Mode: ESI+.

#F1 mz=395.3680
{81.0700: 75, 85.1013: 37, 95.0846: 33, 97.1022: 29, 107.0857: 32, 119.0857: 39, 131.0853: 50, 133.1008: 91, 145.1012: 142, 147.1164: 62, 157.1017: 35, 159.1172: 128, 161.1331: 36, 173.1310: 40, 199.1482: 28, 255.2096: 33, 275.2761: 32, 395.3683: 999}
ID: Tentative composition C29H47+. Class: Steroids and steroid derivatives. Confidence 0.88. Eluted at 502 s.
Assigned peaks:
- 81.0700 C6H9+
- 85.1013 C6H13+
- 97.1022 C7H13+
- 107.0857 C8H11+
- 119.0857 C9H11+
- 131.0853 C10H11+
- 133.1008 C10H13+
- 145.1012 C11H13+
- 147.1164 C11H15+
- 157.1017 C12H13+
- 159.1172 C12H15+
- 161.1331 C12H17+
- 199.1482 C15H19+
- 395.3683 C29H47+ precursor
Possible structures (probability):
- Ikshusterol, CCC(CCC(C)C1CCC2C3C(O)C=C4CC(O)CCC4(C)C3CCC12C)C(C)C as [M+H-2H2O]+: 0.19
- Stigmast-4-ene-3,6-diol, CCC(CCC(C)C1CCC2C3CC(O)C4=CC(O)CCC4(C)C3CCC12C)C(C)C as [M+H-2H2O]+: 0.04
- CCC(CCC(C)C1CCC2C3C=CC4=CC=CCC4(C)C3CCC12C)C(C)C as [M+H]+: 0.04
- something else: 0.73

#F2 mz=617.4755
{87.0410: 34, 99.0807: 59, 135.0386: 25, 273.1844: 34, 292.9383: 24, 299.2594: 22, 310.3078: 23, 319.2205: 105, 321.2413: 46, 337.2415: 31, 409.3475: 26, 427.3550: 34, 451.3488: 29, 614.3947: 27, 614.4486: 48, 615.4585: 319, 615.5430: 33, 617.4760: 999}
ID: Tentative composition C36H66NaO6+. Eluted at 504 s.

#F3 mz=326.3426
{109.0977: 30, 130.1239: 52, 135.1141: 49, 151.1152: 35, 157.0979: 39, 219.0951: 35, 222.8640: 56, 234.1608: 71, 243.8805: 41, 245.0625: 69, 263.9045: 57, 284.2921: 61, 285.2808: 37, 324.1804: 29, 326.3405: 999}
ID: Tentative composition C21H44NO+. This scan alone may not settle the call. Eluted at 504 s.

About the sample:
Sample origin: Homo sapiens
Acquired on: maXis
Material: feces
Study: Danone fermentation study
Keywords: fecal, fermentation, fermented foods
